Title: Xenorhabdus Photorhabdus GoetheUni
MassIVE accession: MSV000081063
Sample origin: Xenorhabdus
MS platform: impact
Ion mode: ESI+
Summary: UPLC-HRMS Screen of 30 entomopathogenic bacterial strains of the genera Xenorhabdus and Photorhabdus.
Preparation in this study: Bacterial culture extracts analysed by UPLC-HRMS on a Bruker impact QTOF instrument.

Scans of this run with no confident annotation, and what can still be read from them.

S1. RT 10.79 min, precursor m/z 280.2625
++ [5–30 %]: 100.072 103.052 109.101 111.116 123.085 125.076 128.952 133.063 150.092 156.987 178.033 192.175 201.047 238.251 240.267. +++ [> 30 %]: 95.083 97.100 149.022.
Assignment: Ion formula probably C18H34NO+. This scan alone may not settle the call.

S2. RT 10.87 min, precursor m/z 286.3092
+ [≤ 5 %]: 111.117 268.266 270.305. ++ [5–30 %]: 97.099 [C7H13+] 227.258 269.303. +++ [> 30 %]: 226.252 [C15H32N+ (loss of C3H8O)] 268.300 [C18H38N+ (loss of H2O)].
Assignment: Tentatively 1-aminooctadecan-4-ol, CCCCCCCCCCCCCCC(O)CCCN or a related isomer (C18H39NO, [M+H]+).

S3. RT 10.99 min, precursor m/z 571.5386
+ [≤ 5 %]: 97.100 244.262 288.279. ++ [5–30 %]: 227.256 269.267 287.277. +++ [> 30 %]: 226.253 [C15H32N+] 268.263 [C17H34NO+] 286.273 [C17H36NO2+].
Assignment: Ion formula probably C34H71N2O4+.

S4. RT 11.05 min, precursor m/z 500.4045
+ [≤ 5 %]: 97.099 116.069 126.053 [C6H8NO2+] 187.144 240.143 257.149 438.369 [C25H48N3O3+ (loss of C2H6O2)]. ++ [5–30 %]: 195.112 [C10H15N2O2+] 211.143 [C11H19N2O2+] 227.256 245.266 339.337 [C21H43N2O+] 358.350 482.394 [C27H52N3O4+ (loss of H2O)]. +++ [> 30 %]: 226.252 [C15H32N+] 239.139 244.263 [C15H34NO+] 357.347.
Assignment: Ion formula probably C27H54N3O5+.

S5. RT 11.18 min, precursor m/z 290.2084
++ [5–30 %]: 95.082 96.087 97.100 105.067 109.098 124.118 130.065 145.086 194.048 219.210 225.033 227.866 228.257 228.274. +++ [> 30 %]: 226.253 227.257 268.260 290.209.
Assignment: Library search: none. No formula scored well. Fragments with one fitting formula: 97.100 C7H13+.

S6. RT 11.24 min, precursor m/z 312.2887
+ [≤ 5 %]: 96.086 123.115 [C9H15+] 295.282. ++ [5–30 %]: 95.084 [C7H11+] 97.099 [C7H13+] 109.099 [C8H13+] 253.272 294.278 [C19H36NO+ (loss of H2O)]. +++ [> 30 %]: 252.268 [C17H34N+ (loss of C2H4O2)].
Assignment: Ion formula probably C19H38NO2+. This scan alone may not settle the call.

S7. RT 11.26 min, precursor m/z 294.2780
+ [≤ 5 %]: 96.089 121.100 128.143 [C8H18N+] 143.161 156.136 158.963 184.204. ++ [5–30 %]: 97.099 [C7H13+] 110.101 111.115 [C8H15+] 123.116 [C9H15+] 240.268 [C16H34N+ (loss of C3H2O)] 253.271 254.246 [C16H32NO+ (loss of C3H4)] 294.279 [C19H36NO+ precursor]. +++ [> 30 %]: 95.083 [C7H11+] 109.099 [C8H13+] 252.268 [C17H34N+ (loss of C2H2O)].
Assignment: Ion formula probably C19H36NO+. This ion alone may not settle the call.

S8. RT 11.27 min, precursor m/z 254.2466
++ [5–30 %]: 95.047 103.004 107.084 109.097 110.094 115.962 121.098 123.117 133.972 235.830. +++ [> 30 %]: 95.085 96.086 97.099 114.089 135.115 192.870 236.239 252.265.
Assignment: Ion formula probably C16H32NO+.

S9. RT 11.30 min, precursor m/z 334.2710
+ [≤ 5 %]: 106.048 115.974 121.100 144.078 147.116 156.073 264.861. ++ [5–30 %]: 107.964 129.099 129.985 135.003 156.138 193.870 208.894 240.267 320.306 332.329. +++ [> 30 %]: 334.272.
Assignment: Ion formula probably C19H37NNaO2+. This ion alone may not settle the call.

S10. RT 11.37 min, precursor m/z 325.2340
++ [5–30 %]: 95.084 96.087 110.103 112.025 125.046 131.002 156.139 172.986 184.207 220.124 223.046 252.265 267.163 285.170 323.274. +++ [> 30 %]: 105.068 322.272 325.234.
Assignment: Ion formula probably C17H34NaO4+. This ion alone may not settle the call. Some main peaks are unassigned, so the spectrum may be mixed.

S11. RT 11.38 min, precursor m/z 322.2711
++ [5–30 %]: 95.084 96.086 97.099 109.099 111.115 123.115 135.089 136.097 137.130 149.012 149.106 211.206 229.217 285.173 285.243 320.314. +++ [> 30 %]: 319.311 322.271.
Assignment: Ion formula C18H37NNaO2+; adduct and structure open. This ion alone may not settle the call.

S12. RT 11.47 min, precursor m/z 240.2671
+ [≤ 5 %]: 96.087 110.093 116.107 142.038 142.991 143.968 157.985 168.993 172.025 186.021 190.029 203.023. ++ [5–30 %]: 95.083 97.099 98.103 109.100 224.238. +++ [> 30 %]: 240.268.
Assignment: Ion formula probably C16H34N+.

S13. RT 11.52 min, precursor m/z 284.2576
+ [≤ 5 %]: 125.132 128.109 151.148 241.276 282.279. ++ [5–30 %]: 95.083 [C7H11+] 109.100 [C8H13+] 224.237 [C15H30N+ (loss of C2H4O2)] 226.253 [C15H32N+ (loss of C2H2O2)] 240.269 [C16H34N+ (loss of CO2)] 243.251. +++ [> 30 %]: 242.248 [C15H32NO+ (loss of C2H2O)].
Assignment: C17H34NO2+; most likely C17H33NO2 as [M+H]+. No structure assigned. This scan alone may not settle the call.

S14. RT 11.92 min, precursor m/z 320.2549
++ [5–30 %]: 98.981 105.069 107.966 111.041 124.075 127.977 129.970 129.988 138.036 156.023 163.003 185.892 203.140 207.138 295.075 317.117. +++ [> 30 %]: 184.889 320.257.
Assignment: Ion formula C18H35NNaO2+; adduct and structure open. This ion alone may not settle the call. Some main peaks are unassigned, so the spectrum may be mixed.

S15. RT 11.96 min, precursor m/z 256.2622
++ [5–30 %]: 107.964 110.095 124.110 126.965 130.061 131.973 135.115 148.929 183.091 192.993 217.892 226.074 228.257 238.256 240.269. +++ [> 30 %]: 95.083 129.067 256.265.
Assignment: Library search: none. Formula candidates: C16H34NO+ 0.15.

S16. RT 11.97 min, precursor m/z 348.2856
++ [5–30 %]: 107.968 132.986 141.113 160.073 170.154 [C10H20NO+] 170.906 195.121 214.075 226.145 238.923 280.293 333.086. +++ [> 30 %]: 133.086 151.097 152.097 198.148 [C11H20NO2+] 199.153 348.288.
Assignment: Ion formula probably C20H39NNaO2+. This ion alone may not settle the call.

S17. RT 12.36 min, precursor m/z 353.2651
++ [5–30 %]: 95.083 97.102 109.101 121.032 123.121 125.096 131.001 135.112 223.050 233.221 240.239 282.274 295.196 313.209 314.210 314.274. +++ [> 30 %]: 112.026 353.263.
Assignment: Ion formula probably C19H38NaO4+. This ion alone may not settle the call.

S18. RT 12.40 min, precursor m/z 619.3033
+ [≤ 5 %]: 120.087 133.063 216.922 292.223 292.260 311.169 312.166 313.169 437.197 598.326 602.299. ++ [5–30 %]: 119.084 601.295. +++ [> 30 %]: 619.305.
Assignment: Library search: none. Formula candidates: C28H47N2O13+ 0.28. Neutral losses: H2O to 601.295.

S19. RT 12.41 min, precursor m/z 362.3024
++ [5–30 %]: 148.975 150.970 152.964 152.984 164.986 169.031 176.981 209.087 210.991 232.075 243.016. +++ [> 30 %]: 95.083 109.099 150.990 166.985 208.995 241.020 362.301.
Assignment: Ion formula C21H41NNaO2+; adduct and structure open. This ion alone may not settle the call. Some main peaks are unassigned, so the spectrum may be mixed.

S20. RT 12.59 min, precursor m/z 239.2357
+ [≤ 5 %]: 98.088 98.975 110.105 134.957 135.966 146.069. ++ [5–30 %]: 97.101 [C7H13+] 105.069 110.059 116.970 118.965 123.114 [C9H15+] 126.963 128.962 144.950 176.983. +++ [> 30 %]: 95.084 [C7H11+] 109.100 [C8H13+].
Assignment: C16H31O+; most likely C16H30O as [M+H]+. No structure assigned.
Possible structures for C16H30O [M+H]+ (probability): 32% Muscone, CC1CCCCCCCCCCCCC(=O)C1; 68% something else

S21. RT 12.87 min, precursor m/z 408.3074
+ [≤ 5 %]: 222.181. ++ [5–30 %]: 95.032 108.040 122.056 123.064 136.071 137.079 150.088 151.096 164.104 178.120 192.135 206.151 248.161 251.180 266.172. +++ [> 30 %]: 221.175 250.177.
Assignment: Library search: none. Formula candidates: C24H42NO4+ 0.81. The first would be C24H41NO4 as [M+H]+. Assuming C24H42NO4+: assigned ions: 266.172 C15H24NO3+, 250.177 C15H24NO2+, 248.161 C15H22NO2+, 206.151 C13H20NO+, 192.135 C12H18NO+, 178.120 C11H16NO+, 164.104 C10H14NO+, 151.096 C6H15O4+, 137.079 C5H13O4+, 123.064 C4H11O4+, 95.032 C2H7O4+.

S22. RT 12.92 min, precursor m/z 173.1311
++ [5–30 %]: 104.060 105.069 [C8H9+ (loss of C5H8)] 116.059 118.074 128.059 129.070 [C10H9+ (loss of C3H8)] 130.077 132.096 141.071 143.086 145.100 [C11H13+ (loss of C2H4)] 152.062 170.104 171.056 171.117 173.132 [C13H17+ precursor]. +++ [> 30 %]: 117.070 [C9H9+ (loss of C4H8)] 131.084 [C10H11+ (loss of C3H6)].
Assignment: Ion formula probably C13H17+.

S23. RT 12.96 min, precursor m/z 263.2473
+ [≤ 5 %]: 95.058 [C5H7N2+] 107.061 109.099 [C8H13+] 110.076 122.083 123.089 [C7H11N2+] 128.049 130.063 156.078 158.981 248.227. ++ [5–30 %]: 108.067 121.074 [C7H9N2+] 135.089 [C8H11N2+] 183.091 261.138. +++ [> 30 %]: 109.075 [C6H9N2+] 263.248 [C17H31N2+ precursor].
Assignment: Ion formula probably C17H31N2+.

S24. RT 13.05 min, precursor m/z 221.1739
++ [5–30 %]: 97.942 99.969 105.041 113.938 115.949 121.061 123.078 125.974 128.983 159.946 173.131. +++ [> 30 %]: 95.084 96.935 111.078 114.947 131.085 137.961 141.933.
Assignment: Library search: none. No formula scored well.

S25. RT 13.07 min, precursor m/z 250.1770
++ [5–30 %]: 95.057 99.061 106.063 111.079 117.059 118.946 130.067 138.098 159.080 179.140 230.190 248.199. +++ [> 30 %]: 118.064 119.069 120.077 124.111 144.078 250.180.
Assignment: Ion formula C13H25NNaO2+; adduct and structure open. This ion alone may not settle the call.
